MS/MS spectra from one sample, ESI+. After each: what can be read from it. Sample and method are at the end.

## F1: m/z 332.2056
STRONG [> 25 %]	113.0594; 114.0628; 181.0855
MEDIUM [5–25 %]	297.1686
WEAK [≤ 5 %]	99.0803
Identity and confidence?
Tentative composition C16H30NO6+. Eluted at 237 s.
Peaks: 99.0803 C6H11O+ | 113.0594 C6H9O2+ | 181.0855 C10H13O3+ | 297.1686 C16H25O5+ (loss of H2O + NH3)

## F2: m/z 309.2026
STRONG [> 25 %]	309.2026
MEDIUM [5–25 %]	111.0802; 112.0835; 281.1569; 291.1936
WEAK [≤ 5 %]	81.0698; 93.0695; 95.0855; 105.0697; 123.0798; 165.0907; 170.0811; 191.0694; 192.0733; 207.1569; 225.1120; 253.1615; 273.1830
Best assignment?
Small ions: 111.0802 C7H11O+, 105.0697 C8H9+, 95.0855 C7H11+, 93.0695 C7H9+, 81.0698 C6H9+. Eluted at 233 s.

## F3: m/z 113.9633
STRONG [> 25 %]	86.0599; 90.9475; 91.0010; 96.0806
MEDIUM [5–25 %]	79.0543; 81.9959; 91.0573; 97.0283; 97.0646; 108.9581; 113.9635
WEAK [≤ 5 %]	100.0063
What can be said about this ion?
Unknown. Eluted at 232 s.

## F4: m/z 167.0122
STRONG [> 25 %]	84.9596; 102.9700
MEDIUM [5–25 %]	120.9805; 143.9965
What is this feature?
Reads as inorganic or metal-containing ion. Eluted at 235 s.

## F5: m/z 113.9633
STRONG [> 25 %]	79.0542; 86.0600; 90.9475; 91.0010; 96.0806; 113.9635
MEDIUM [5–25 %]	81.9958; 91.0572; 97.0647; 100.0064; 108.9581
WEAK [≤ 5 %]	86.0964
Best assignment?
No annotation. Eluted at 207 s.

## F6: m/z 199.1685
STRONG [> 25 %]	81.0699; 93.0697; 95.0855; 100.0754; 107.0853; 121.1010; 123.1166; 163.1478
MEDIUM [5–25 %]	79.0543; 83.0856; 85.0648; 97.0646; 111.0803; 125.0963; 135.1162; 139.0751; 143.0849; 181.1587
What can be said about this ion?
C12H23O2+; most likely C12H22O2 as [M+H]+. No structure assigned. Eluted at 232 s.
Peaks: 79.0543 C6H7+ | 81.0699 C6H9+ | 83.0856 C6H11+ | 85.0648 C5H9O+ | 93.0697 C7H9+ | 95.0855 C7H11+ | 97.0646 C6H9O+ | 107.0853 C8H11+ (loss of C4H12O2) | 111.0803 C7H11O+ (loss of C5H12O) | 121.1010 C9H13+ (loss of C3H10O2) | 123.1166 C9H15+ (loss of C3H8O2) | 125.0963 C8H13O+ (loss of C4H10O) | 135.1162 C10H15+ (loss of C2H8O2) | 163.1478 C12H19+ (loss of 2 H2O) | 181.1587 C12H21O+ (loss of H2O)

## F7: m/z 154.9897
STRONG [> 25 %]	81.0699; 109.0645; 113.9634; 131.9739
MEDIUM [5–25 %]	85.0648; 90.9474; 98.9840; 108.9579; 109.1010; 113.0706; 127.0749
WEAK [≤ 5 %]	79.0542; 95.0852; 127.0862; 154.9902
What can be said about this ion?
Probably not a sample metabolite as such: iron adduct ion, FeC4H7N2O+. Eluted at 243 s.

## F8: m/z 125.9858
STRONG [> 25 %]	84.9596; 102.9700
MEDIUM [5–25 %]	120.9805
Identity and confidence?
Probably not a sample metabolite as such: calcium adduct ion, CaC3H4NO2+. Eluted at 234 s.

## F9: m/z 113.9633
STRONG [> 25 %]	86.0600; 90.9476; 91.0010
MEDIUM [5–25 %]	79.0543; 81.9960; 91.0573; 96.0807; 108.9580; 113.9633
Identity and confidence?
No annotation. Eluted at 253 s.

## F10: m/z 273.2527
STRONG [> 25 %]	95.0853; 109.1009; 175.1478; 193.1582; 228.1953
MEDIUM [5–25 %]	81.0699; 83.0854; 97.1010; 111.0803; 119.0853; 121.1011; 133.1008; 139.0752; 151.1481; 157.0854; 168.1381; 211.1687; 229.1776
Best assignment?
Precursor loses C2H7N to 228.1953. Small ions: 97.1010 C7H13+, 83.0854 C6H11+. Eluted at 224 s.

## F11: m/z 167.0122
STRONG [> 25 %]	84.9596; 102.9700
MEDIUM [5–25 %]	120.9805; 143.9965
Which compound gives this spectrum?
Reads as inorganic or metal-containing ion. Eluted at 212 s.

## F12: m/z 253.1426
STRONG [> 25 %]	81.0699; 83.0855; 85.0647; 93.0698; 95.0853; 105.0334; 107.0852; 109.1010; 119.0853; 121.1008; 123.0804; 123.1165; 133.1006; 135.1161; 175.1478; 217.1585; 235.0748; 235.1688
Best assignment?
C14H21O4+; most likely C14H20O4 as [M+H]+. No structure assigned. Eluted at 243 s.
Peaks: 81.0699 C6H9+ | 83.0855 C6H11+ | 85.0647 C5H9O+ | 93.0698 C7H9+ | 95.0853 C7H11+ | 105.0334 C7H5O+ | 107.0852 C8H11+ | 109.1010 C8H13+ | 119.0853 C9H11+ | 121.1008 C9H13+ | 123.0804 C8H11O+ | 123.1165 C9H15+ | 133.1006 C10H13+ | 135.1161 C10H15+ | 175.1478 C13H19+ (loss of CH2O4)
Chance of each structure for C14H20O4 [M+H]+: 0.11 CCC(C)C(=O)OC1C2OC(=O)C3CC1(C)CC32 | 0.07 CCC(C)C(=O)OC1C2CC3C(=O)OC1(C)C3C2 | 0.82 not listed

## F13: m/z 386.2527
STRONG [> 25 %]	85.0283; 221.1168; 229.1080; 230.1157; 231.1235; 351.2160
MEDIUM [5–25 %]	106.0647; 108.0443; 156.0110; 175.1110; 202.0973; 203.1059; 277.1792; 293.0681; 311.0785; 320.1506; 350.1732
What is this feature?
The ion is C20H36NO6+. A better scan would help confirm this. Eluted at 247 s.

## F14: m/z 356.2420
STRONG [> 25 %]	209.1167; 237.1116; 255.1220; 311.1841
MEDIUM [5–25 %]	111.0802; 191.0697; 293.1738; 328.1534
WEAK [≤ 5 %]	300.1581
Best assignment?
C19H34NO5+; most likely C19H30O5 as [M+NH4]+. No structure assigned. Eluted at 251 s.
Peaks: 111.0802 C7H11O+ | 191.0697 C11H11O3+ | 209.1167 C12H17O3+ | 255.1220 C13H19O5+ | 293.1738 C17H25O4+ (loss of C2H9NO) | 311.1841 C17H27O5+ (loss of C2H7N)

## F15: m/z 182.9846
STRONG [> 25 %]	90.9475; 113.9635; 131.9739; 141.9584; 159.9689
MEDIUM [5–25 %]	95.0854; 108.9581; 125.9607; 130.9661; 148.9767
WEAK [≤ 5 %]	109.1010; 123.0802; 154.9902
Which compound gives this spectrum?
Reads as inorganic or metal-containing ion. Eluted at 225 s.

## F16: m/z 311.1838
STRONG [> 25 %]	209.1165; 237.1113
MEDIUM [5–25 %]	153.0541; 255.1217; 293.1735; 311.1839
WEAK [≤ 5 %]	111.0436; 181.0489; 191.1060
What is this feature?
Tentative composition C17H27O5+. Eluted at 251 s.
Peaks: 111.0436 C6H7O2+ | 153.0541 C8H9O3+ | 181.0489 C9H9O4+ | 191.1060 C12H15O2+ | 209.1165 C12H17O3+ | 237.1113 C13H17O4+ (loss of C4H10O) | 255.1217 C13H19O5+ (loss of C4H8) | 293.1735 C17H25O4+ (loss of H2O) | 311.1839 C17H27O5+ (precursor)

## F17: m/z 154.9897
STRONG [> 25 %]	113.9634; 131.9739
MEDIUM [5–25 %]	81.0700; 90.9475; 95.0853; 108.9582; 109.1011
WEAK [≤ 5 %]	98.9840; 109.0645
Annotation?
Reads as inorganic or metal-containing ion. Eluted at 218 s.

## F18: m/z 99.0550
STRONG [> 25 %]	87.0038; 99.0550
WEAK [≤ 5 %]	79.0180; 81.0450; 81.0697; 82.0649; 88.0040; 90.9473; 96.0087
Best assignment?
Tentative composition C4H7N2O+. Eluted at 219 s.

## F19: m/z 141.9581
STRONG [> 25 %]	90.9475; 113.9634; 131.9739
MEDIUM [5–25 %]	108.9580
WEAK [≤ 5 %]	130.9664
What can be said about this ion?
Reads as inorganic or metal-containing ion. Eluted at 211 s.

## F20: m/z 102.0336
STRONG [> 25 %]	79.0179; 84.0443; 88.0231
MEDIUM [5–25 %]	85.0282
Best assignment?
Tentative composition C7H4N+. This ion alone may not settle the call. Some main peaks are unassigned, so the spectrum may be mixed. Eluted at 229 s.

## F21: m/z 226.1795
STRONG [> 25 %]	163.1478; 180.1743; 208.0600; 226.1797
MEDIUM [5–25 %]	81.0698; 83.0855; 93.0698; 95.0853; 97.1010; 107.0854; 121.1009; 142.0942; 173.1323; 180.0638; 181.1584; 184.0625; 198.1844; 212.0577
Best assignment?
Tentative composition C13H24NO2+. Eluted at 205 s.
Peaks: 81.0698 C6H9+ | 83.0855 C6H11+ | 93.0698 C7H9+ | 95.0853 C7H11+ | 97.1010 C7H13+ | 107.0854 C8H11+ | 121.1009 C9H13+ | 163.1478 C12H19+ (loss of CH5NO2) | 173.1323 C13H17+ (loss of 2 H2O + NH3) | 180.1743 C12H22N+ (loss of CH2O2) | 181.1584 C12H21O+ (loss of CH3NO) | 198.1844 C12H24NO+ (loss of CO) | 226.1797 C13H24NO2+ (precursor)

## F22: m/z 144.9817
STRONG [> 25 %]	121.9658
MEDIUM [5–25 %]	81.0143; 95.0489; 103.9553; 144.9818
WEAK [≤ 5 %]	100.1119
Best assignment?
Reads as inorganic or metal-containing ion. Eluted at 250 s.

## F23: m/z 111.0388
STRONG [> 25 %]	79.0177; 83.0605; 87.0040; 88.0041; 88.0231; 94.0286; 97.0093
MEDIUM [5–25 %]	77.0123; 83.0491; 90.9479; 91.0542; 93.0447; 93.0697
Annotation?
Not annotated. Eluted at 225 s.

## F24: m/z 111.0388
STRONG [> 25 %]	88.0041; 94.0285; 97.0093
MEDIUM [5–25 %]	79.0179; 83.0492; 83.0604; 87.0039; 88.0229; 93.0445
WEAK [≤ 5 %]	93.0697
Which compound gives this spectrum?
Not annotated. Eluted at 251 s.

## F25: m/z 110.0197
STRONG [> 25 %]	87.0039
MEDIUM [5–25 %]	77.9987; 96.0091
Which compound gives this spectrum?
Probably not a sample metabolite as such: magnesium adduct ion, MgC2H4N3O+. Eluted at 213 s.

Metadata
Organism or sample type: Homo sapiens
Mass spectrometer: Q Exactive
Sample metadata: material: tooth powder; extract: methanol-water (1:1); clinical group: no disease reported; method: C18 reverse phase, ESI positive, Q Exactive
Data set: phase2 1000 teeth
